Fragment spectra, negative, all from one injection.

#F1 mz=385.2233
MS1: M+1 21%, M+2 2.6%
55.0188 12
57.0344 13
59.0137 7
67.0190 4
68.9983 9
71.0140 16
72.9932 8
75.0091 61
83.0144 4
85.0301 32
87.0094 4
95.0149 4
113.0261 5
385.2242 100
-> Tentative composition C20H33O7-. (p = 0.67). It comes off at 1.6 min. CE 53.

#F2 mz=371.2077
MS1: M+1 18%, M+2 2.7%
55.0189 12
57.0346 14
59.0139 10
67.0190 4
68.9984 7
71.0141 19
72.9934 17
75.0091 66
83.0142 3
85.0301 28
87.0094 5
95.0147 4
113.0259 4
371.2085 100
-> Tentative composition C19H31O7-. (p = 0.70). It comes off at 1.6 min. CE 53.

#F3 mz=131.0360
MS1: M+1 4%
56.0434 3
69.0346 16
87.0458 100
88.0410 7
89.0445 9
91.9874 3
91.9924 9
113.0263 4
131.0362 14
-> Mass differences fit CO2 to 87.0458. By mass alone: 69.0346 C4H5O-. It comes off at 1.6 min. CE 53.

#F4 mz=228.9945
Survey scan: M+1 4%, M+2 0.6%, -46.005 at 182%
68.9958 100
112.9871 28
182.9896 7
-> Tentative composition C4H3F6O4-. (p = 0.84). It comes off at 1.6 min. CE 53.

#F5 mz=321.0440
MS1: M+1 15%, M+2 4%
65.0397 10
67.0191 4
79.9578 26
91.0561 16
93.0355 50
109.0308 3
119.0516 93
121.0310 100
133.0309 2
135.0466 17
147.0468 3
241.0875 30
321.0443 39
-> Mass differences fit SO3 to 241.0875. The ion is C15H13O6S-. It comes off at 1.6 min. CE 53.

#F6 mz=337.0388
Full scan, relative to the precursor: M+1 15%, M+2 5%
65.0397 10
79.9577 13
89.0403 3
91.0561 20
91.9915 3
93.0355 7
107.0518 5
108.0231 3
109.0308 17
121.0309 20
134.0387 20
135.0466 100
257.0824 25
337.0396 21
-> Mass differences fit SO3 to 257.0824. Ion C15H13O7S-, likely [M-H]- of C15H14O7S; structure open. It comes off at 1.6 min. CE 53.

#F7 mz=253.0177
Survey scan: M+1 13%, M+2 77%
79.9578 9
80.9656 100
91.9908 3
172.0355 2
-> Tentatively menadione sulfonic acid, CC1(S(=O)(=O)O)CC(=O)c2ccccc2C1=O (C11H10O5S, [M-H]-). Likely class: Naphthalenes. (p = 0.67). It comes off at 1.6 min. CE 53.
Chance of each structure for C11H10O5S [M-H]-: menadione sulfonic acid, CC1(S(=O)(=O)O)CC(=O)c2ccccc2C1=O, p=67%; (2-methyl-1,4-dioxo-3H-naphthalen-2-yl) hydrogen sulfite, CC1(OS(=O)O)CC(=O)c2ccccc2C1=O, p=3%; something else, p=30%

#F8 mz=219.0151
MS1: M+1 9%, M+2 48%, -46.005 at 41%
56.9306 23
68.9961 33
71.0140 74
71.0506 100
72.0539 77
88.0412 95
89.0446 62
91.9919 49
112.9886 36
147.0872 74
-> Tentative composition C7H7O8-. Another ion of the same compound would help confirm this. Much of the strong signal is not assigned to this ion. It comes off at 1.7 min. CE 53.

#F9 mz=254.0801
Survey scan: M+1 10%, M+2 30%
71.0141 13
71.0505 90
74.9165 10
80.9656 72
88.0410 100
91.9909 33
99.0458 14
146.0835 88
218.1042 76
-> Mass differences fit HCl to 218.1042. [M+Cl]- of C9H17NO5, probably pantothenic acid, CC(C)(CO)C(O)C(=O)NCCC(=O)O. Likely class: Organooxygen compounds. (p = 0.86). It comes off at 1.7 min. CE 53.
Chance of each structure for C9H17NO5 [M+Cl]-: pantothenic acid, CC(C)(CO)C(O)C(=O)NCCC(=O)O, p=86%; something else, p=14%

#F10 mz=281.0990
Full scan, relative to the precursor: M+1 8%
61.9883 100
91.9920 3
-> Tentative composition C9H17N2O8-. (p = 0.81). It comes off at 1.7 min. CE 53.

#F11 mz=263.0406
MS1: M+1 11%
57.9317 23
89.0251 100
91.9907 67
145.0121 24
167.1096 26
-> Tentative composition C9H11O9-. This scan alone may not settle the call. (p = 0.69). It comes off at 1.7 min. CE 53.

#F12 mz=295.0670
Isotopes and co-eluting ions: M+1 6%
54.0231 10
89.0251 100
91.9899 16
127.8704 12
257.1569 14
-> Tentative composition C10H15O10-. (p = 0.68). It comes off at 1.7 min. CE 53.

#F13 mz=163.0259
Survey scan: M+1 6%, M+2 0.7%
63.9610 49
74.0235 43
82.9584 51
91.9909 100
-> Tentative composition C6H3N4O2-. It comes off at 1.7 min. CE 53.

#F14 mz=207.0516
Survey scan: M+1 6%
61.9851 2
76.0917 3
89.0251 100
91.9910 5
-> Ion C7H11O7-, likely [M-H]- of C7H12O7; structure open. This scan alone may not settle the call. (p = 0.75). It comes off at 1.7 min. CE 53.

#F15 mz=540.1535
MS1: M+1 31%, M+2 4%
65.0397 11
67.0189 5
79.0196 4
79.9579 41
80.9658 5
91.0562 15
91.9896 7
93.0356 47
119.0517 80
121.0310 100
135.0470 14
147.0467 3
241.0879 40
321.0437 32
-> By mass alone: 67.0189 C4H3O-, 65.0397 C5H5-. It comes off at 1.7 min. CE 53.

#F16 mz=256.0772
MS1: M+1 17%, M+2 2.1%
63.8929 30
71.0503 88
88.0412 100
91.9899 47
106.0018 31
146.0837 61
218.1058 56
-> [M+Cl]- of C9H17NO5, probably pantothenic acid, CC(C)(CO)C(O)C(=O)NCCC(=O)O. What was isolated is the M+2 isotope of that ion. (p = 0.80). It comes off at 1.7 min. CE 53.

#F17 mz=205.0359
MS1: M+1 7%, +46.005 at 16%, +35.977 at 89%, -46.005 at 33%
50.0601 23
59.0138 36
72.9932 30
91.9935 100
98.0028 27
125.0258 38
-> Mass differences fit C5H8O4 to 72.9932. By mass alone: 72.9932 C2HO3-, 59.0138 C2H3O2-. It comes off at 1.7 min. CE 53.

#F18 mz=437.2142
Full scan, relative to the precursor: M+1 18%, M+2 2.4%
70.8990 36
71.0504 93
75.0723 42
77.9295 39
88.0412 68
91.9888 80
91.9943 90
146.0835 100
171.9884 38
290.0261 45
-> Tentative composition C18H33N2O10-. This scan alone may not settle the call. Much of the strong signal is not assigned to this ion. It comes off at 1.7 min. CE 53.

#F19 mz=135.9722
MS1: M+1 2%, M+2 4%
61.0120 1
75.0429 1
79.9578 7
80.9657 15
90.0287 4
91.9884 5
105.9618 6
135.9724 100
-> Likely inorganic or metal-containing ion. This scan alone may not settle the call. (p = 0.78). It comes off at 1.8 min. CE 53.

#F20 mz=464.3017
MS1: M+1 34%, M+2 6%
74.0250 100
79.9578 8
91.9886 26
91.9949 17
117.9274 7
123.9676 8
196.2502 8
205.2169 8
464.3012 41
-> Ion C26H42NO6-, likely [M-H]- of C26H43NO6; structure open. Likely class: Steroids and steroid derivatives. This scan alone may not settle the call. (p = 0.80). It comes off at 1.8 min. CE 53.
Chance of each structure for C26H43NO6 [M-H]-: CC(CCC(=O)NCC(=O)O)C1CCC2C3CC(O)C4CC(O)CCC4(C)C3CC(O)C12C, p=20%; glycohyocholic acid, CC(CCC(=O)NCC(=O)O)C1CCC2C3C(O)C(O)C4CC(O)CCC4(C)C3CCC12C, p=7%; glycocholic acid, CC(CCC(=O)NCC(=O)O)C1CCC2C3C(O)CC4CC(O)CCC4(C)C3CC(O)C12C, p=5%; CC(CCC(=O)NCC(=O)O)C1CCC2C3(O)CCC4CC(O)CCC4(C)C3CC(O)C12C, p=3%; something else, p=65%

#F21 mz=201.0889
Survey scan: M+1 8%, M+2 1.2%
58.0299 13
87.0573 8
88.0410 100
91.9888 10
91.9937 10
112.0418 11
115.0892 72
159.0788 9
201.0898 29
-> Mass differences fit C3H2O3 to 115.0892. Likely 2-[[(2S)-2-acetamidopropanoyl]amino]propanoic acid, CC(=O)NC(C)C(=O)NC(C)C(=O)O or a close isomer (C8H14N2O4, [M-H]-). Likely class: Carboxylic acids and derivatives. (p = 0.72). It comes off at 1.8 min. CE 53.
Chance of each structure for C8H14N2O4 [M-H]-: 2-[[(2S)-2-acetamidopropanoyl]amino]propanoic acid, CC(=O)NC(C)C(=O)NC(C)C(=O)O, p=72%; something else, p=28%

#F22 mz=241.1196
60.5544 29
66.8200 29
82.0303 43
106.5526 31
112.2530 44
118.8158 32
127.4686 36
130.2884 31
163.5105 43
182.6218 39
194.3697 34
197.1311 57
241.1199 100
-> Mass differences fit CO2 to 197.1311. The ion is C11H17N2O4-. This scan alone may not settle the call. Much of the strong signal is not assigned to this ion. The spectrum may be mixed. It comes off at 1.8 min. CE 53.

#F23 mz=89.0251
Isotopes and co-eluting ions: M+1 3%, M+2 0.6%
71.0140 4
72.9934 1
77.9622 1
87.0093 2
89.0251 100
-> Mass differences fit H2O to 71.0140. Ion C3H5O3-, likely [M-H]- of C3H6O3; structure open. (p = 0.83). It comes off at 1.9 min. CE 53.
Chance of each structure for C3H6O3 [M-H]-: Lactic acid, CC(O)C(=O)O, p=24%; 1,1-dihydroxypropan-2-one, CC(=O)C(O)O, p=8%; Dihydroxyacetone, O=C(CO)CO, p=6%; prop-2-ene-1,1,2-triol, C=C(O)C(O)O, p=5%; 3,3-dihydroxypropanal, O=CCC(O)O, p=4%; something else, p=53%

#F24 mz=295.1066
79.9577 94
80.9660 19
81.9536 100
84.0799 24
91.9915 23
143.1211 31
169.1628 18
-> Tentative composition C11H20ClN2O5-. This scan alone may not settle the call. Much of the strong signal is not assigned to this ion. The spectrum may be mixed. It comes off at 1.9 min. CE 53.

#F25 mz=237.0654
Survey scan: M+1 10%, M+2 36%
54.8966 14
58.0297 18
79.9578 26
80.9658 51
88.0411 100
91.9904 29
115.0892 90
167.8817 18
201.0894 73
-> Mass differences fit HCl to 201.0894. The ion is C8H14ClN2O4-. This scan alone may not settle the call. It comes off at 1.9 min. CE 53.

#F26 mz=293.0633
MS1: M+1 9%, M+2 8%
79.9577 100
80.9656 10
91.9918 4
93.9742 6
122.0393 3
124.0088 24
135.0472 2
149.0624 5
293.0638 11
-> Tentative formulas, best first: C10H17N2O4S2- (42% of fragment height). It comes off at 1.9 min. CE 53.

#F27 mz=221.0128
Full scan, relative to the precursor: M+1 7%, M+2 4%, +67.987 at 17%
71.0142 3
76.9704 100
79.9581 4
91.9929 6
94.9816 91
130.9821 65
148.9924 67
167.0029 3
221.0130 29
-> Likely inorganic or metal-containing ion. (p = 0.80). It comes off at 1.9 min. CE 53.

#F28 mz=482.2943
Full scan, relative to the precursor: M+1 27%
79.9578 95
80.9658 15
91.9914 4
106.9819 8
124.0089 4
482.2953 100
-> Likely Taurolithocholic acid, CC(CCC(=O)NCCS(=O)(=O)O)C1CCC2C3CCC4CC(O)CCC4(C)C3CCC12C or a close isomer (C26H45NO5S, [M-H]-). Likely class: Steroids and steroid derivatives. (p = 0.88). It comes off at 1.9 min. CE 53.
Chance of each structure for C26H45NO5S [M-H]-: CC(CCC(=O)O)C1CCC2C3CCC4CC(NCCS(=O)(=O)O)CCC4(C)C3CCC12C, p=16%; CC(CCC(=O)NCCS(=O)(=O)O)C1CCC2C3C(O)CC4CCCCC4(C)C3CCC12C, p=12%; Taurolithocholic acid, CC(CCC(=O)NCCS(=O)(=O)O)C1CCC2C3CCC4CC(O)CCC4(C)C3CCC12C, p=5%; something else, p=67%

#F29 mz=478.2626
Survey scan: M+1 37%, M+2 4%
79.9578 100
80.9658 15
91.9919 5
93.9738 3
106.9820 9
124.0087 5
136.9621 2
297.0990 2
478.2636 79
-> Tentative formulas, best first: C26H40NO5S- (35% of fragment height). It comes off at 2.0 min. CE 53.

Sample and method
Mass spectrometer: Thermo Q Exactive Orbitrap
Study design: Tests whether hypothalamic signalling changes the gut environment. Male mice received intracerebroventricular leptin or saline, and duodenal content was profiled by metabolomics four hours later.
Preparation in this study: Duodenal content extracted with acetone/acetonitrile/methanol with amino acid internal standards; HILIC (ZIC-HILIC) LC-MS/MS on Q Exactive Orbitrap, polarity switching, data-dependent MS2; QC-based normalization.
Run type: pooled QC
Sample metadata: material: Duodenum; treatment group: Quality Control; chromatography: HILIC; Merck SeQuant ZIC-HILIC (150 x 2.1 mm, 5 µm)
Study: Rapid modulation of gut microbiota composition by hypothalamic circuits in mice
